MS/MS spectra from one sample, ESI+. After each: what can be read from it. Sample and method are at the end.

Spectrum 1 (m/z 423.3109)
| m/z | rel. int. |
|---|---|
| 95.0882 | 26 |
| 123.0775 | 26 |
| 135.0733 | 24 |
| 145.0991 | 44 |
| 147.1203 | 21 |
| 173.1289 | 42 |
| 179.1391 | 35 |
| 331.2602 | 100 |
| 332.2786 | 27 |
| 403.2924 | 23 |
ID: Tentative composition C25H43O5+. This scan alone may not settle the call. Some main peaks are unassigned, so the spectrum may be mixed. RT 380 s.

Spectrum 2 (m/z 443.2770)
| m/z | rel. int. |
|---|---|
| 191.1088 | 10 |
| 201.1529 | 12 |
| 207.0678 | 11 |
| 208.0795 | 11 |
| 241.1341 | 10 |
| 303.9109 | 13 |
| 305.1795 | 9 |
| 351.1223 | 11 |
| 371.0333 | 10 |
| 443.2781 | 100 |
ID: Tentative composition C25H40NaO5+. Another ion of the same compound would help confirm this. RT 381 s.

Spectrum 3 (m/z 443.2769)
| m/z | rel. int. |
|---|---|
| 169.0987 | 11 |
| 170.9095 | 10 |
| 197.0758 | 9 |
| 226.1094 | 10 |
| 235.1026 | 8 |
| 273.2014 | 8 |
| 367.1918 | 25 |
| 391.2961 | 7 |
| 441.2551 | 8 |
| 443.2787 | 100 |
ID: Tentative composition C25H40NaO5+. Another ion of the same compound would help confirm this. RT 382 s.

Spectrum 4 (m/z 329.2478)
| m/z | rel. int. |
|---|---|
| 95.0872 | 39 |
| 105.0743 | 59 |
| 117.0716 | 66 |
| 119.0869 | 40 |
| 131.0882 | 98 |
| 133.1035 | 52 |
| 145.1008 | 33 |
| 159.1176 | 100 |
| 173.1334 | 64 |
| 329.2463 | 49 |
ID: The ion is C22H33O2+. Some main peaks are unassigned, so the spectrum may be mixed. RT 383 s.

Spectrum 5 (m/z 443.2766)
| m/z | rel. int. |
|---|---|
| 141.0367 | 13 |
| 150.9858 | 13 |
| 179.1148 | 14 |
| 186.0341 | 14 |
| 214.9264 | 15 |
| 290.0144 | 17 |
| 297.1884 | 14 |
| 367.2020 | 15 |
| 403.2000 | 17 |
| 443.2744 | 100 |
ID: Tentative composition C25H40NaO5+. Another ion of the same compound would help confirm this. Some main peaks are unassigned, so the spectrum may be mixed. RT 383 s.

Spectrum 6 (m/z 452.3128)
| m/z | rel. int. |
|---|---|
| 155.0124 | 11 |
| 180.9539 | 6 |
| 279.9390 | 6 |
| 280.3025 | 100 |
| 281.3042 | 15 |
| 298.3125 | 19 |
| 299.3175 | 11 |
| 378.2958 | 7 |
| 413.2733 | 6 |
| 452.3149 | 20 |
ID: A weak lead: LPE O-17:1, C22H46NO6P, [M+H]+. Confidence 0.59. RT 387 s.
Fragment ions: 280.3025 C19H38N+; 298.3125 C19H40NO+; 452.3149 C22H47NO6P+ precursor

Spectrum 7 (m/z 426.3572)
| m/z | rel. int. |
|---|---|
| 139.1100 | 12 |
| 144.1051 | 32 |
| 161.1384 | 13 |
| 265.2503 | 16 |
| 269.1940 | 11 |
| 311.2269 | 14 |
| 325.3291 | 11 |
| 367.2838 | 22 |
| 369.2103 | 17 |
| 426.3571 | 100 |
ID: Tentative composition C25H48NO4+. RT 393 s.

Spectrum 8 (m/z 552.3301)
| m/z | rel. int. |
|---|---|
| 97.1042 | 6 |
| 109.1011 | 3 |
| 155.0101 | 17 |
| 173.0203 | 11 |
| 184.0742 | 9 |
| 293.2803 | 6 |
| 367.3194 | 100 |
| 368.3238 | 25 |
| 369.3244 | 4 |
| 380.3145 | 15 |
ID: A weak lead: LPS 20:1, C26H50NO9P, [M+H]+. Confidence 0.55. RT 393 s.
Fragment ions: 155.0101 C3H8O5P+; 173.0203 C3H10O6P+; 184.0742 C5H15NO4P+; 367.3194 C23H43O3+; 380.3145 C23H42NO3+

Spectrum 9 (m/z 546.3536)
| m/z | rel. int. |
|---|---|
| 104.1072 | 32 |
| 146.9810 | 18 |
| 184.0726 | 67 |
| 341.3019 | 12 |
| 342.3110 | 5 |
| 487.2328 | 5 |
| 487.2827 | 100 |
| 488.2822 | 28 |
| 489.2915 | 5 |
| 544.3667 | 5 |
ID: A weak lead: LPC 18:0, C26H54NO7P, [M+Na]+. Confidence 0.51. RT 395 s.
Fragment ions: 104.1072 C5H14NO+; 146.9810 C2H5NaO4P+; 487.2827 C23H45NaO7P+ loss of C3H9N; 489.2915 C23H47NaO7P+ loss of C3H7N

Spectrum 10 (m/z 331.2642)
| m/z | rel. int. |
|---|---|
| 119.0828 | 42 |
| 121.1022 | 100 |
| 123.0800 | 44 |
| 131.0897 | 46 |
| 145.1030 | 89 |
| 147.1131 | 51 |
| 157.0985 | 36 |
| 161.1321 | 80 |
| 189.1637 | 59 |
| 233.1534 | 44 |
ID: Fragments with one fitting formula: 121.1022 C9H13+. No formula scored well. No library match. RT 401 s.

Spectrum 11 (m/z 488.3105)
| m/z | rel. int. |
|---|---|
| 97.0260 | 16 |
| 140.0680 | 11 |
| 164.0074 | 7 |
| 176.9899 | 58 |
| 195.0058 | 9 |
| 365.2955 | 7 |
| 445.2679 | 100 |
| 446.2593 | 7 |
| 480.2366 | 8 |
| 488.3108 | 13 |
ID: Ion C23H48NNaO6P+, likely [M+Na]+ of C23H48NO6P; structure open. Confidence 0.94. RT 404 s.
Fragment ions: 97.0260 C3H6NaO2+; 140.0680 C5H11NNaO2+; 164.0074 C2H8NNaO4P+; 445.2679 C21H43NaO6P+ loss of C2H5N; 488.3108 C23H48NNaO6P+ precursor

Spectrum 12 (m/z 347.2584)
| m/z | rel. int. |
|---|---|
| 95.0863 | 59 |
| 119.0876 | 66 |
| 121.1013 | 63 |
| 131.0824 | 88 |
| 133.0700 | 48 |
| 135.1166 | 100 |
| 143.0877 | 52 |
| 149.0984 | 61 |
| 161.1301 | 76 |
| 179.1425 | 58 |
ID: The ion is C22H35O3+. Some main peaks are unassigned, so the spectrum may be mixed. RT 405 s.

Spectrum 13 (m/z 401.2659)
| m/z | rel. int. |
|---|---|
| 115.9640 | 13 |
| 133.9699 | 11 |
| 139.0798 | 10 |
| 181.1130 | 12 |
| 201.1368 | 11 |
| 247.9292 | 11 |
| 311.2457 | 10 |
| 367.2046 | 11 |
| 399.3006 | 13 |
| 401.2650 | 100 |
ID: Tentative composition C23H38NaO4+. Another ion of the same compound would help confirm this. Some main peaks are unassigned, so the spectrum may be mixed. RT 408 s.

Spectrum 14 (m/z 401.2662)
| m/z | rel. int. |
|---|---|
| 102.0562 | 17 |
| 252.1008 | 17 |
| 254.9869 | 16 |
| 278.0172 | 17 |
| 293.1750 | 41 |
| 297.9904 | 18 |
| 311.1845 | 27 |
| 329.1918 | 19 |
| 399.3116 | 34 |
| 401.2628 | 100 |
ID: Tentative composition C23H38NaO4+. Another ion of the same compound would help confirm this. Some main peaks are unassigned, so the spectrum may be mixed. RT 411 s.

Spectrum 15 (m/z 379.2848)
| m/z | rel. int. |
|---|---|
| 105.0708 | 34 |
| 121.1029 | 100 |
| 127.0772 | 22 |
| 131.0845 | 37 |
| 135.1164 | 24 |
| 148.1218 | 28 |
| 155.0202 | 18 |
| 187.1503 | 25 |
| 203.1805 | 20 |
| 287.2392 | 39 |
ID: The ion is C23H39O4+. This scan alone may not settle the call. Some main peaks are unassigned, so the spectrum may be mixed. RT 416 s.

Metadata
Species: Oculina patagonica
MS platform: maXis
Method: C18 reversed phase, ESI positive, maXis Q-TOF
Treatment: coral with the two vibrios in separate membranes
Material: coral tissue
Setting: 20 °C
Project: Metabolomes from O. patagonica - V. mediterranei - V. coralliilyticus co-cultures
